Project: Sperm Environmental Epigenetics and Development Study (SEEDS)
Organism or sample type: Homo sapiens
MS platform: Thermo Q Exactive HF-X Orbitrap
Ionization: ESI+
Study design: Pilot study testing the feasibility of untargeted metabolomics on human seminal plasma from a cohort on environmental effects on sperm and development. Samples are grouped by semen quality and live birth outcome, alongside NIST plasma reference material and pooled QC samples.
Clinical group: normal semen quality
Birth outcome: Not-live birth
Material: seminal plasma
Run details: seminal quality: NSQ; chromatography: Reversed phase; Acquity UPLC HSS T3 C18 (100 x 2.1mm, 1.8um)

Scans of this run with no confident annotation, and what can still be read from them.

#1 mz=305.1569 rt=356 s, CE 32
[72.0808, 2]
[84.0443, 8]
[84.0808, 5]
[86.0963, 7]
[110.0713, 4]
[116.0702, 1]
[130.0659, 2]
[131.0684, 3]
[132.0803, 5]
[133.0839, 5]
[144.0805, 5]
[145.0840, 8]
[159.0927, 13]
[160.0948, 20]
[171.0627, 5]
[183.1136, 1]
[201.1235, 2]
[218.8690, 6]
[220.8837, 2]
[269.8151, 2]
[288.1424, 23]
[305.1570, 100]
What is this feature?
By mass alone: 132.0803 C9H10N+, 116.0702 C5H10NO2+, 110.0713 C5H8N3+, 86.0963 C5H12N+, 84.0808 C5H10N+, 84.0443 C4H6NO+, 72.0808 C4H10N+.

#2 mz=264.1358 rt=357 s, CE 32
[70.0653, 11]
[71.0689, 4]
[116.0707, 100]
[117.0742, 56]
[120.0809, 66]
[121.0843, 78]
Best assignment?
By mass alone: 120.0809 C8H10N+, 116.0707 C5H10NO2+, 70.0653 C4H8N+. The spectrum may be mixed.

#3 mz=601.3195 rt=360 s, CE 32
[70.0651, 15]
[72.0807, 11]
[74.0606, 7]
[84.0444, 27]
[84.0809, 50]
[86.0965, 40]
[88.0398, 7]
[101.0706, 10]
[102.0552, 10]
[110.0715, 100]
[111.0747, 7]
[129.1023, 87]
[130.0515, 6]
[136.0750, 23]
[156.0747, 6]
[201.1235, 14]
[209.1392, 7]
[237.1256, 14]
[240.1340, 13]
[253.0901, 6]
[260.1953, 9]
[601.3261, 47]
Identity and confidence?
Likely formula C26H44N6O10 ([M+H]+, ion C26H45N6O10+). Class: Polypeptides. A better scan would help confirm this.
Peak assignments: m/z 70.0651 C4H8N+ | m/z 72.0807 C4H10N+ | m/z 74.0606 C3H8NO+ | m/z 84.0444 C4H6NO+ | m/z 84.0809 C5H10N+ | m/z 86.0965 C5H12N+ | m/z 88.0398 C3H6NO2+ | m/z 101.0706 C4H9N2O+ | m/z 102.0552 C4H8NO2+ | m/z 110.0715 C5H8N3+ | m/z 129.1023 C6H13N2O+ | m/z 136.0750 C8H10NO+ | m/z 201.1235 C9H17N2O3+ | m/z 237.1256 C15H15N3+• | m/z 240.1340 C11H18N3O3+ | m/z 601.3261 precursor

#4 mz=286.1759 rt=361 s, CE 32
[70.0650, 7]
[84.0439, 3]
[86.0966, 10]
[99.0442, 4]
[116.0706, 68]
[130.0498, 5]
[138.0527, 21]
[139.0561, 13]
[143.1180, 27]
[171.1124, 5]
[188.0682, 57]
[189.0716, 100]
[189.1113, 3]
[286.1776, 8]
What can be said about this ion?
Likely formula C13H23N3O4 ([M+H]+, ion C13H24N3O4+). The spectrum may be mixed.

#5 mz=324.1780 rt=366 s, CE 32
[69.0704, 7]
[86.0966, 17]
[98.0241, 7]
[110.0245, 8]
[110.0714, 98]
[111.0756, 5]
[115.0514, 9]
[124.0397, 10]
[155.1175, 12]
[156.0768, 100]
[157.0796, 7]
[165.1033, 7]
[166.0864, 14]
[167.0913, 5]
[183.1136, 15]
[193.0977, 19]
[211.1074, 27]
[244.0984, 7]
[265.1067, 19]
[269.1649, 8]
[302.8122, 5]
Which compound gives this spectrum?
Tentative composition C15H27NNaO5+. A better scan would help confirm this.

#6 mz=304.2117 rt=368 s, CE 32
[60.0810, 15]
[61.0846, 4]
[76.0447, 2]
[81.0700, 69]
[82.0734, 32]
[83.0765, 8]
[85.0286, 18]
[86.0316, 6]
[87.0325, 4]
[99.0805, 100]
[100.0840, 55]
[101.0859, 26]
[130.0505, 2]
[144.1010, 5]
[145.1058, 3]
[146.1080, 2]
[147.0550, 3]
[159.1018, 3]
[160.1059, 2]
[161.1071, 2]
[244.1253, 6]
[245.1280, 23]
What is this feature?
By mass alone: 99.0805 C6H11O+, 85.0286 C4H5O2+, 81.0700 C6H9+, 60.0810 C3H10N+. The spectrum may be mixed.

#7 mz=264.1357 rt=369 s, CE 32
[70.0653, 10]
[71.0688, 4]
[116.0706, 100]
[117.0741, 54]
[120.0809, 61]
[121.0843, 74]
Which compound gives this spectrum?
By mass alone: 120.0809 C8H10N+, 116.0706 C5H10NO2+, 70.0653 C4H8N+. The spectrum may be mixed.

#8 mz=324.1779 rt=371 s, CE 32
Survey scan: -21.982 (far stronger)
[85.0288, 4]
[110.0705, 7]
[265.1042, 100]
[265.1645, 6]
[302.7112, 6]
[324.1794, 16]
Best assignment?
Tentative composition C15H27NNaO5+.
Peak assignments: m/z 265.1042 C12H18NaO5+ | m/z 324.1794 precursor

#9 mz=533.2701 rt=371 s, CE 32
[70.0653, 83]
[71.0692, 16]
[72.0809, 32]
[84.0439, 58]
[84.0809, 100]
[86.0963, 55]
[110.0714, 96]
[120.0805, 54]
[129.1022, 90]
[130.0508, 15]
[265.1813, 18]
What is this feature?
By mass alone: 129.1022 C6H13N2O+, 120.0805 C8H10N+, 110.0714 C5H8N3+, 86.0963 C5H12N+, 84.0809 C5H10N+, 84.0439 C4H6NO+, 72.0809 C4H10N+, 70.0653 C4H8N+. The spectrum may be mixed.

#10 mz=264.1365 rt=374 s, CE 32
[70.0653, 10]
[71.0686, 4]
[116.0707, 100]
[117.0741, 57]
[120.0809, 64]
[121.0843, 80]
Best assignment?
By mass alone: 120.0809 C8H10N+, 116.0707 C5H10NO2+, 70.0653 C4H8N+. The spectrum may be mixed.

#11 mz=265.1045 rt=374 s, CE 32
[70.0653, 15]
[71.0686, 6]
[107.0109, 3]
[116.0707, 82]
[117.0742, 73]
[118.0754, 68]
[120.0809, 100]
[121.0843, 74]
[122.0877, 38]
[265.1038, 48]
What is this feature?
By mass alone: 120.0809 C8H10N+, 116.0707 C5H10NO2+, 70.0653 C4H8N+. The spectrum may be mixed.

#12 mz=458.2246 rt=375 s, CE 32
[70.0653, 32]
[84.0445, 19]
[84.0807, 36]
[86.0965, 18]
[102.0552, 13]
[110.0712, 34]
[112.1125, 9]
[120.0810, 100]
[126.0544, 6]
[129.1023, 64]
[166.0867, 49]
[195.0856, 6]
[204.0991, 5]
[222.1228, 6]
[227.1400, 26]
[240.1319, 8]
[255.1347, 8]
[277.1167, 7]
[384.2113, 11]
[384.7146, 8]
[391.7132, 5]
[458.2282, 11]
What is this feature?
Likely formula C19H31N5O8 ([M+H]+, ion C19H32N5O8+). A better scan would help confirm this. The spectrum may be mixed.
Peak assignments: m/z 70.0653 C4H8N+ | m/z 84.0445 C4H6NO+ | m/z 84.0807 C5H10N+ | m/z 86.0965 C5H12N+ | m/z 102.0552 C4H8NO2+ | m/z 110.0712 C5H8N3+ | m/z 112.1125 C7H14N+ | m/z 120.0810 C8H10N+ | m/z 126.0544 C6H8NO2+ | m/z 129.1023 C6H13N2O+ | m/z 166.0867 C9H12NO2+ | m/z 195.0856 C7H15O6+ | m/z 227.1400 C11H19N2O3+ | m/z 255.1347 C12H19N2O4+ | m/z 458.2282 precursor

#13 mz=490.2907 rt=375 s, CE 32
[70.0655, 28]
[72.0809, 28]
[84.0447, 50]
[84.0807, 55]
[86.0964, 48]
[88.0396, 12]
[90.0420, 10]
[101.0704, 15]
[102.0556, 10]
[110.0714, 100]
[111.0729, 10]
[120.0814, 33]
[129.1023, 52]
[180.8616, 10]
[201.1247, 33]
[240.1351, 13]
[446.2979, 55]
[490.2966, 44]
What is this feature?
Tentative composition C26H40N3O6+. A better scan would help confirm this.
Peak assignments: m/z 70.0655 C4H8N+ | m/z 72.0809 C4H10N+ | m/z 84.0447 C4H6NO+ | m/z 84.0807 C5H10N+ | m/z 86.0964 C5H12N+ | m/z 88.0396 C3H6NO2+ | m/z 101.0704 C4H9N2O+ | m/z 102.0556 C4H8NO2+ | m/z 110.0714 C5H8N3+ | m/z 120.0814 C8H10N+ | m/z 129.1023 C6H13N2O+ | m/z 240.1351 C11H18N3O3+ | m/z 490.2966 precursor

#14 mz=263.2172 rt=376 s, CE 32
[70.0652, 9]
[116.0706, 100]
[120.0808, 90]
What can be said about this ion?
Not annotated. The spectrum may be mixed.

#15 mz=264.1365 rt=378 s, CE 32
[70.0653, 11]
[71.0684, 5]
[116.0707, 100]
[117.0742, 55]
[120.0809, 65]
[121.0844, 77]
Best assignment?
By mass alone: 120.0809 C8H10N+, 116.0707 C5H10NO2+, 70.0653 C4H8N+. The spectrum may be mixed.

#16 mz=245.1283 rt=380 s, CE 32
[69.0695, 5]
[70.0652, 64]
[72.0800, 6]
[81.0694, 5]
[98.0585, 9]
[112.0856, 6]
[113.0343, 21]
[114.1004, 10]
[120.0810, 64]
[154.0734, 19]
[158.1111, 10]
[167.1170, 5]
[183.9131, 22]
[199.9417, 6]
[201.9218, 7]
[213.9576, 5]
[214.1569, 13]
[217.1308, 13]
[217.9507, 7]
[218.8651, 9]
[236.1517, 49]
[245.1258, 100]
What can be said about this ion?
By mass alone: 120.0810 C8H10N+, 113.0343 C4H5N2O2+, 81.0694 C6H9+, 70.0652 C4H8N+, 69.0695 C5H9+. The spectrum may be mixed.

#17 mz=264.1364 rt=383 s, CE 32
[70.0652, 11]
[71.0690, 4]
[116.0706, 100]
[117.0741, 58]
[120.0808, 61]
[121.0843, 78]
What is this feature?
By mass alone: 120.0808 C8H10N+, 116.0706 C5H10NO2+, 70.0652 C4H8N+. The spectrum may be mixed.

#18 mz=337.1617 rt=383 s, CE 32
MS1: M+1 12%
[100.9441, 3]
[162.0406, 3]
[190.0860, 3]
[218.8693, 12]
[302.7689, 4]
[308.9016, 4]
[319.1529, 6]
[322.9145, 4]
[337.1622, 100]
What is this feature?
The ion is C16H26NaO6+. A better scan would help confirm this.

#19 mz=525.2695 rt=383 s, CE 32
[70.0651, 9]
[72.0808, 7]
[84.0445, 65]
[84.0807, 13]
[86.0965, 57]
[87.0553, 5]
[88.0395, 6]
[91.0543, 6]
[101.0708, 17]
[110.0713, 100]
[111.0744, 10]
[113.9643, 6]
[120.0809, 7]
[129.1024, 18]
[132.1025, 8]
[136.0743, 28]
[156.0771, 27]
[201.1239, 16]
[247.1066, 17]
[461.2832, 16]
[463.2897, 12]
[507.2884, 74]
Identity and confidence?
By mass alone: 156.0771 C6H10N3O2+, 132.1025 C6H14NO2+, 129.1024 C6H13N2O+, 120.0809 C8H10N+, 110.0713 C5H8N3+, 101.0708 C4H9N2O+, 91.0543 C7H7+, 88.0395 C3H6NO2+, 87.0553 C3H7N2O+, 86.0965 C5H12N+, 84.0807 C5H10N+, 84.0445 C4H6NO+, 72.0808 C4H10N+, 70.0651 C4H8N+. The spectrum may be mixed.

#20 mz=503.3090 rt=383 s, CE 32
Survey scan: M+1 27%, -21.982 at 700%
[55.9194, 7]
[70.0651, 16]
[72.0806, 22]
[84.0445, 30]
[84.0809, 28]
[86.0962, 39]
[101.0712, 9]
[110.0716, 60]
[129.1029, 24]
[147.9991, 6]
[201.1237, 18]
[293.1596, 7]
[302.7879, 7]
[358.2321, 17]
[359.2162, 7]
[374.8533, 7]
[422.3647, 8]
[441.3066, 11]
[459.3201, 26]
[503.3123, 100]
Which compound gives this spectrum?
Tentative composition C26H44N2NaO6+. This ion alone may not settle the call.
Peak assignments: m/z 70.0651 C4H8N+ | m/z 72.0806 C4H10N+ | m/z 84.0445 C4H6NO+ | m/z 84.0809 C5H10N+ | m/z 86.0962 C5H12N+ | m/z 101.0712 C4H9N2O+ | m/z 129.1029 C6H13N2O+ | m/z 201.1237 C9H17N2O3+ | m/z 359.2162 C15H32N2NaO6+ | m/z 459.3201 C25H44N2NaO4+ | m/z 503.3123 precursor

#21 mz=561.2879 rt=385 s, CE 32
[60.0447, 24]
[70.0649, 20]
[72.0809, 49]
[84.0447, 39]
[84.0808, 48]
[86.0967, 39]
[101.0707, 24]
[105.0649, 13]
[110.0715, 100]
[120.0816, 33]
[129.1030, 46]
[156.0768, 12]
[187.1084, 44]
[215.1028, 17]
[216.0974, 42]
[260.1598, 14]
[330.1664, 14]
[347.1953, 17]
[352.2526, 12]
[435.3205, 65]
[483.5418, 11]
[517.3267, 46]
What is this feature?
By mass alone: 156.0768 C6H10N3O2+, 110.0715 C5H8N3+, 101.0707 C4H9N2O+, 86.0967 C5H12N+, 84.0808 C5H10N+, 84.0447 C4H6NO+, 72.0809 C4H10N+, 70.0649 C4H8N+, 60.0447 C2H6NO+. The spectrum may be mixed.

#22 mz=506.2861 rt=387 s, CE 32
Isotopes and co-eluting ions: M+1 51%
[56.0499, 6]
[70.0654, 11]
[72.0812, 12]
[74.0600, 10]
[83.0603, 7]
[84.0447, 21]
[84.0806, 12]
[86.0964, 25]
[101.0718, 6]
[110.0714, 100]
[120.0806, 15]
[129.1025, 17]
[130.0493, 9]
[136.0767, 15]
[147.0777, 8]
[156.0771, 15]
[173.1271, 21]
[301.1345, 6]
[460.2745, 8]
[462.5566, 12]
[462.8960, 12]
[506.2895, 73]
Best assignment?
By mass alone: 156.0771 C6H10N3O2+, 129.1025 C6H13N2O+, 120.0806 C8H10N+, 110.0714 C5H8N3+, 86.0964 C5H12N+, 84.0806 C5H10N+, 84.0447 C4H6NO+, 83.0603 C4H7N2+, 74.0600 C3H8NO+, 72.0812 C4H10N+, 70.0654 C4H8N+, 56.0499 C3H6N+.
